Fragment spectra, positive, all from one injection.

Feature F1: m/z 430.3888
(311.2945, 100) C20H39O2+ (C5H13NO2 lost)
(312.3051, 25)
(313.2998, 14)
(341.2302, 10)
(301.1082, 10)
(171.0320, 9)
(376.2849, 9)
(211.1399, 8)
(411.3017, 8)
(321.9524, 8)
(283.1359, 8)
(188.9833, 8)
(175.1095, 7)
(248.9635, 7)
(365.1366, 7)
(229.0228, 7)
(307.9394, 7)
(161.1257, 6)
Best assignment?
Best ion formula, uncertain: C25H52NO4+. (p = 0.58). tR 8.6 min.

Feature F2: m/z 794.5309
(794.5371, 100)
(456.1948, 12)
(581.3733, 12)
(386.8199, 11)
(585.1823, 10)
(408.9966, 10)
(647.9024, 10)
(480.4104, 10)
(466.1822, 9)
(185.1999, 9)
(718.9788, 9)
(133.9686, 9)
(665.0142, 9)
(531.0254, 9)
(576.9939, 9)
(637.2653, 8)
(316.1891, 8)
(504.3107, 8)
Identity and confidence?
Best ion formula, uncertain: C44H77NO9P+. This ion alone may not settle the call. tR 6.7 min.

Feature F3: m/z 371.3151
(101.0597, 100) C5H9O2+
(111.0447, 54) C6H7O2+
(129.0545, 45) C6H9O3+
(147.0654, 13) C6H11O4+
(112.0478, 6)
(102.0650, 6)
(369.4241, 5)
(130.0585, 5)
(83.0487, 4) C5H7O+
(368.4224, 3)
What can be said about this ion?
Likely Di(2-ethylhexyl) adipate, CCCCC(CC)COC(=O)CCCCC(=O)OCC(CC)CCCC (C22H42O4, [M+H]+). Class: Fatty Acyls. (p = 0.83). tR 9.8 min.
Candidates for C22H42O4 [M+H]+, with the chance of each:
Di(2-ethylhexyl) adipate, CCCCC(CC)COC(=O)CCCCC(=O)OCC(CC)CCCC 0.83
none of these 0.17

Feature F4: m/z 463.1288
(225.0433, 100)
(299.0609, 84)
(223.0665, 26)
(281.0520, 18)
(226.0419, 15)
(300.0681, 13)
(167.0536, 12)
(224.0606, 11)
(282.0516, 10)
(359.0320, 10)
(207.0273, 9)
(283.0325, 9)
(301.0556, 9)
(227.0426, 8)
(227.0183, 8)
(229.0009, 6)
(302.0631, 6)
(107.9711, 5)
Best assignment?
No formula scored well. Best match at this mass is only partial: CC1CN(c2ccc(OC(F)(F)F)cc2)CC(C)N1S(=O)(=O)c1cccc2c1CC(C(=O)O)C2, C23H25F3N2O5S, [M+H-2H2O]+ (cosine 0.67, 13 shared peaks). tR 8.1 min.

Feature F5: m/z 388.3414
(101.0598, 100) C5H9O2+
(129.0552, 79) C6H9O3+
(111.0440, 71) C6H7O2+
(147.0648, 29) C6H11O4+
(83.0507, 6)
(102.0640, 6)
(148.0657, 4)
(112.0459, 4)
(130.0580, 4)
Which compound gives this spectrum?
Tentatively Di(2-ethylhexyl) adipate, CCCCC(CC)COC(=O)CCCCC(=O)OCC(CC)CCCC (C22H42O4, [M+NH4]+). Class: Fatty Acyls. (p = 0.62). tR 9.8 min.
Candidates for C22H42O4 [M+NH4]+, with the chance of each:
Di(2-ethylhexyl) adipate, CCCCC(CC)COC(=O)CCCCC(=O)OCC(CC)CCCC 0.62
Dioctyl adipate, CCCCCCCCOC(=O)CCCCC(=O)OCCCCCCCC 0.16
dioctan-2-yl hexanedioate, CCCCCCC(C)OC(=O)CCCCC(=O)OC(C)CCCCCC 0.04
none of these 0.18

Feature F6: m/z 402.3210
(127.1112, 100) C8H15O+
(109.1014, 97) C8H13+
(111.0434, 31) C6H7O2+
(232.0016, 14)
(163.1224, 12)
(103.9484, 9)
(110.1067, 9)
(276.1340, 9)
(301.7921, 9)
(156.0691, 9)
(101.0576, 9)
(116.9708, 9)
(321.0643, 9)
(215.9046, 9)
(341.3583, 8)
(102.9459, 8)
(158.9736, 8)
(128.9624, 8)
Annotation?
Best ion formula, uncertain: C22H44NO5+. (p = 0.63). tR 8.2 min.

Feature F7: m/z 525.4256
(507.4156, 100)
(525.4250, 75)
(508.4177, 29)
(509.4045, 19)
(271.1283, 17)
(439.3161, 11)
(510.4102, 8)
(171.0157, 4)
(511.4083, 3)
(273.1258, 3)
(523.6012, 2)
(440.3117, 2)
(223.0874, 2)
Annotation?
Neutral losses: H2O to 507.4156. Tentative formulas, best first: C30H57N2O5+, score 0.72. The first would be C30H56N2O5 as [M+H]+. If C30H57N2O5+: main product ions: 507.4156 C30H55N2O4+, 439.3161 C24H43N2O5+, 271.1283 C12H19N2O5+. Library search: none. tR 11.4 min.

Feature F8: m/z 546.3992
(247.2059, 100) C17H27O+
(291.2315, 70) C19H31O2+
(133.0860, 59)
(121.0658, 39) C8H9O+
(403.2308, 25) C20H35O8+ (C9H21N lost)
(248.2103, 25)
(292.2351, 15)
(209.1199, 14)
(177.1133, 12)
(529.3622, 10)
(93.0711, 10) C7H9+
(166.0975, 9)
(89.0603, 9)
(177.2176, 8)
(309.1838, 8)
(107.0829, 8)
(270.3193, 7)
(271.1551, 7) C14H23O5+
Identity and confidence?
Ion C29H56NO8+, likely [M+NH4]+ of C29H52O8; structure open. (p = 0.75). tR 7.3 min.
Candidates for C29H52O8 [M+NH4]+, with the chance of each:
CCCCCCCCCc1ccc(OCCOCCOCCOCCOCCOCCOCCO)cc1 0.44
none of these 0.56

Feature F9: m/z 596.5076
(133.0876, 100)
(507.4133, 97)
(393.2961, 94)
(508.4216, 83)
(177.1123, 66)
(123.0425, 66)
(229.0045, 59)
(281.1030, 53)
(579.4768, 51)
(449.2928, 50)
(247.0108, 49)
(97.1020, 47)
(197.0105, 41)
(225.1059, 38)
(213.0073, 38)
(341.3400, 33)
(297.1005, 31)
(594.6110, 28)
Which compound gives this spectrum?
Best ion formula, uncertain: C32H70NO8+. tR 10.0 min.

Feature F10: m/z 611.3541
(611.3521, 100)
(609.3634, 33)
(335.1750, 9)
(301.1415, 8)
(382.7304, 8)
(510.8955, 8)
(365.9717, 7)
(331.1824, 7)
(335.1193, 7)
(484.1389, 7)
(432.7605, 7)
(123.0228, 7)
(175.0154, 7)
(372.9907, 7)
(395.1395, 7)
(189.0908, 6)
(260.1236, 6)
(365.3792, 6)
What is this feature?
Ion formula C31H56KO9+; adduct and structure open. This ion alone may not settle the call. tR 7.4 min.

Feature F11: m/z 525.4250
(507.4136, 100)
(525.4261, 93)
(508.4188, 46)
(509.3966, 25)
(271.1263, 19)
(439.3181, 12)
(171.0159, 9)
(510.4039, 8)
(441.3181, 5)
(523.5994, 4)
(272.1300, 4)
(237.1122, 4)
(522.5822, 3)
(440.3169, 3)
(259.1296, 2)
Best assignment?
Neutral losses: H2O to 507.4136. Tentative formulas, best first: C30H57N2O5+, score 0.69. The first would be C30H56N2O5 as [M+H]+. If C30H57N2O5+: fragment formulas: 509.3966 C29H53N2O5+, 507.4136 C30H55N2O4+, 439.3181 C24H43N2O5+, 271.1263 C12H19N2O5+. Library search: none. tR 10.9 min.

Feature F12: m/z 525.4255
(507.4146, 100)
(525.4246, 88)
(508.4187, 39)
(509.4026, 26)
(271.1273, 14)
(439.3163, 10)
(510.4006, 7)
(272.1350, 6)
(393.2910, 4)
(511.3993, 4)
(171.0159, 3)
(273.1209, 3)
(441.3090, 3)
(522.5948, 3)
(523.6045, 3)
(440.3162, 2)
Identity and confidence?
Neutral losses: H2O to 507.4146. Tentative formulas, best first: C30H57N2O5+, score 0.59. The first would be C30H56N2O5 as [M+H]+. If C30H57N2O5+: assigned ions: 507.4146 C30H55N2O4+, 439.3163 C24H43N2O5+, 271.1273 C12H19N2O5+. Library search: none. tR 9.8 min.

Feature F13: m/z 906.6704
(175.1315, 100) C9H19O3+
(906.6732, 89) C45H96NO16+ precursor
(117.0916, 73) C6H13O2+
(233.1730, 42) C12H25O4+
(291.2162, 23) C15H31O5+
(115.0760, 22) C6H11O2+
(349.2568, 21) C18H37O6+
(407.3067, 14)
(889.6561, 9)
(176.1316, 8)
(234.1846, 8) C15H24NO+
(175.1825, 8)
(838.0476, 7)
(465.3480, 6) C35H45+
(363.7695, 6)
(811.7928, 6)
(135.0946, 5)
(509.2143, 5)
Annotation?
Likely CC(O)COC(C)COC(C)COC(C)COC(C)COC(C)COC(C)COC(C)COC(C)COC(C)COC(C)COC(C)COC(C)COC(C)COC(C)CO (C45H92O16, [M+NH4]+). Class: Organooxygen compounds. (p = 0.71). tR 7.0 min.
Candidates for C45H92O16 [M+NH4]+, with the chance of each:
CC(O)COC(C)COC(C)COC(C)COC(C)COC(C)COC(C)COC(C)COC(C)COC(C)COC(C)COC(C)COC(C)COC(C)COC(C)CO 0.71
none of these 0.29

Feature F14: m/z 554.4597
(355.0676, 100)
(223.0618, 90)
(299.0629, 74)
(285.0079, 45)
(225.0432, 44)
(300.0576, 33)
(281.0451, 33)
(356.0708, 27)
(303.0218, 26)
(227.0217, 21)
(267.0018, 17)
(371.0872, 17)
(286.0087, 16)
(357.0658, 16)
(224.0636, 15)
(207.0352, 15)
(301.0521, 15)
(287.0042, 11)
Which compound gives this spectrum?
Likely siloxane background ion. (p = 0.95). tR 8.9 min.

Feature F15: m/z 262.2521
(178.1581, 100) C12H20N+ (C6H12 lost)
(148.1113, 54) C10H14N+ (C8H18 lost)
(262.2539, 48) C18H32N+ precursor
(150.1350, 15)
(179.1662, 14)
(153.0792, 11)
(149.1196, 9)
(118.0785, 9)
(133.0876, 9)
(167.1076, 9)
(235.0766, 8)
(134.0180, 7)
(178.9706, 7)
(135.1058, 7)
(116.0482, 6)
(106.0656, 6) C7H8N+ (C11H24 lost)
(103.0494, 6)
(134.0961, 5) C9H12N+ (C9H20 lost)
Best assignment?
Ion C18H32N+, likely [M+H]+ of C18H31N; structure open. (p = 0.72). tR 5.7 min.
Candidates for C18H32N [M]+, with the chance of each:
3,5-diethyl-1-hexyl-2-propylpyridin-1-ium, CCCCCC[n+]1cc(CC)cc(CC)c1CCC 0.14
1-hexyl-2,4-dimethyl-6-pentylpyridin-1-ium, CCCCCC[n+]1c(C)cc(C)cc1CCCCC 0.03
none of these 0.83

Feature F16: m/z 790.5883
(117.0903, 100) C6H13O2+
(175.1330, 76) C9H19O3+
(233.1751, 46) C12H25O4+
(790.5927, 31) C39H84NO14+ precursor
(176.1373, 19)
(773.5610, 16) C39H81O14+ (NH3 lost)
(115.0760, 12) C6H11O2+
(349.2537, 10) C25H33O+
(118.0936, 9)
(523.3810, 8)
(291.2115, 8) C22H27+
(234.1780, 8)
(117.1113, 7)
(133.9732, 6)
(774.5628, 6)
(744.8146, 5)
(440.7621, 5)
(783.4976, 5)
What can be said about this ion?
Likely CC(O)COC(C)COC(C)COC(C)COC(C)COC(C)COC(C)COC(C)COC(C)COC(C)COC(C)COC(C)COC(C)CO (C39H80O14, [M+NH4]+). Class: Organooxygen compounds. (p = 0.71). tR 6.4 min.
Candidates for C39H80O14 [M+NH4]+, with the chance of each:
CC(O)COC(C)COC(C)COC(C)COC(C)COC(C)COC(C)COC(C)COC(C)COC(C)COC(C)COC(C)COC(C)CO 0.71
none of these 0.29

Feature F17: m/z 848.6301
(117.0910, 100) C6H13O2+
(175.1333, 76) C9H19O3+
(233.1750, 46) C12H25O4+
(848.6307, 35) C42H90NO15+ precursor
(291.2140, 15) C15H31O5+
(115.0772, 14)
(831.5941, 12) C42H87O15+ (NH3 lost)
(807.9959, 10)
(349.2570, 10) C18H37O6+
(99.0832, 9)
(159.1375, 8) C9H19O2+
(234.1779, 8)
(292.2251, 7) C18H30NO2+
(118.0909, 6)
(176.1353, 6)
(407.2869, 5)
(465.3427, 4) C24H49O8+
(231.1588, 4)
What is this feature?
Likely CC(O)COC(C)COC(C)COC(C)COC(C)COC(C)COC(C)COC(C)COC(C)COC(C)COC(C)COC(C)COC(C)COC(C)CO (C42H86O15, [M+NH4]+). Class: Organooxygen compounds. (p = 0.73). tR 6.7 min.
Candidates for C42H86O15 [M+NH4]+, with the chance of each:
CC(O)COC(C)COC(C)COC(C)COC(C)COC(C)COC(C)COC(C)COC(C)COC(C)COC(C)COC(C)COC(C)COC(C)CO 0.73
none of these 0.27

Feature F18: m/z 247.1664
(124.0856, 100) C6H10N3+ (C6H9N3 lost)
(107.0613, 12) C6H7N2+ (C6H12N4 lost)
(122.0855, 12)
(188.1226, 11)
(190.0518, 10)
(165.1273, 10)
(161.0796, 9)
(150.0664, 8)
(165.1149, 8)
(156.0696, 8)
(125.0901, 8)
(80.0463, 8)
(203.1235, 7)
(104.0496, 6) C7H6N+ (C5H13N5 lost)
(146.0704, 6) C8H8N3+ (C4H11N3 lost)
(124.1132, 6) C8H14N+ (C4H5N5 lost)
(188.0927, 6) C9H10N5+ (C3H9N lost)
(148.0832, 6)
Which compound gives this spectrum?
Best ion formula, uncertain: C12H19N6+. This spectrum alone may not be enough to confirm it. (p = 0.75). tR 9.7 min.

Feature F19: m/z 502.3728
(247.2051, 100) C17H27O+
(291.2306, 67)
(147.0790, 57) C10H11O+
(121.0657, 51) C8H9O+
(359.2069, 48) C18H31O7+ (C9H21N lost)
(248.2106, 28)
(165.0909, 28) C10H13O2+
(209.1159, 24) C12H17O3+
(249.2167, 18)
(89.0626, 15)
(95.0870, 14)
(133.0881, 13)
(191.1396, 13)
(117.0890, 12)
(329.6531, 11)
(485.3472, 11) C27H49O7+ (NH3 lost)
(335.2732, 11)
(119.0508, 11)
Which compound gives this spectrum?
Best ion formula, uncertain: C27H52NO7+. (p = 0.65). tR 7.4 min.
Candidates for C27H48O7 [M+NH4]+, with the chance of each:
CCCCCCCCCc1ccc(OCCOCCOCCOCCOCCOCCO)cc1 0.29
CCCCCCCCCc1ccccc1OCCOCCOCCOCCOCCOCCO 0.16
none of these 0.55

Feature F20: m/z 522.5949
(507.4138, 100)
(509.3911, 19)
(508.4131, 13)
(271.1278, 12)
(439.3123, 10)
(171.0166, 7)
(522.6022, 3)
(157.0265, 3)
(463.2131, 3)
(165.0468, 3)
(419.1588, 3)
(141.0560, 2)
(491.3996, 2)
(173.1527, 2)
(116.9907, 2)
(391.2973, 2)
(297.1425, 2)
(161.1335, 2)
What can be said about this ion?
Best ion formula, uncertain: C36H76N+. This scan alone may not settle the call. Much of the strong signal is not assigned to this ion. tR 11.1 min.

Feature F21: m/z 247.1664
(124.0869, 100) C6H10N3+ (C6H9N3 lost)
(165.1136, 18) C8H13N4+ (C4H6N2 lost)
(148.0906, 14)
(185.0754, 8)
(137.1203, 7)
(229.1087, 7)
(106.0671, 7)
(107.0696, 7)
(125.0933, 7)
(124.1421, 7)
(138.0921, 6)
(173.1098, 6)
(189.0674, 6)
(108.0551, 6) C5H6N3+ (C7H13N3 lost)
(198.0627, 6)
(134.0592, 6)
(194.9979, 6)
(156.0664, 6)
Which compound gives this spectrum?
Best ion formula, uncertain: C12H19N6+. This spectrum alone may not be enough to confirm it. (p = 0.75). tR 10.8 min.

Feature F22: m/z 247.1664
(124.0858, 100) C6H10N3+ (C6H9N3 lost)
(148.0838, 30)
(125.0868, 13)
(165.1159, 10)
(105.0494, 9)
(165.1343, 9)
(122.0845, 8)
(188.1232, 7)
(162.0574, 7)
(104.0488, 6) C7H6N+ (C5H13N5 lost)
(174.0481, 6)
(122.0589, 6)
(147.0856, 5)
(120.0669, 5)
(216.0402, 5)
(170.0954, 5)
(148.1129, 5)
(149.0892, 4)
What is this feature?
Best ion formula, uncertain: C12H19N6+. This spectrum alone may not be enough to confirm it. (p = 0.73). tR 10.3 min.

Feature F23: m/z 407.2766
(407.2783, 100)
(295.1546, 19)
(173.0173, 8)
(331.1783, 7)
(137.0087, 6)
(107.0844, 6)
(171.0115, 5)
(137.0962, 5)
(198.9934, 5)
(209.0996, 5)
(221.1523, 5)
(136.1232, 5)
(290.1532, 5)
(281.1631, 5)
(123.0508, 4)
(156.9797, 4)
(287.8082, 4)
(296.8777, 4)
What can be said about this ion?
Best ion formula, uncertain: C22H40NaO5+. This ion alone may not settle the call. tR 8.2 min.

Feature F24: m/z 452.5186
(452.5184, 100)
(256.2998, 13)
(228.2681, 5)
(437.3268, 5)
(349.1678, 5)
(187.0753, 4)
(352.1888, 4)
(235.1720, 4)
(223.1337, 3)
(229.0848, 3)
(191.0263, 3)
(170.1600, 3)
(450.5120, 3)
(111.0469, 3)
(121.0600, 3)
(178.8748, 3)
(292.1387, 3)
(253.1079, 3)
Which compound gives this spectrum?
Best ion formula, uncertain: C31H66N+. tR 10.7 min.

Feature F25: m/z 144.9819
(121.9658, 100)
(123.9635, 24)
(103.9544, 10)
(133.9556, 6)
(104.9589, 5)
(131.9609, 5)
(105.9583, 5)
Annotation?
Likely inorganic or metal-containing ion. (p = 0.80). tR 11.1 min.

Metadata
Source: Homo sapiens
MS platform: maXis
Sample metadata: blank injection
Study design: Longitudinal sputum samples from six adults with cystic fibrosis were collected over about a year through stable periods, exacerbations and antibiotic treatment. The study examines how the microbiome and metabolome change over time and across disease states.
Extract: ethyl acetate and methanol
Clinical group: cystic fibrosis
Material: sputum
Method: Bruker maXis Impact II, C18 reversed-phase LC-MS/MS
Project: Longitudinal CF Sputum Samples
MassIVE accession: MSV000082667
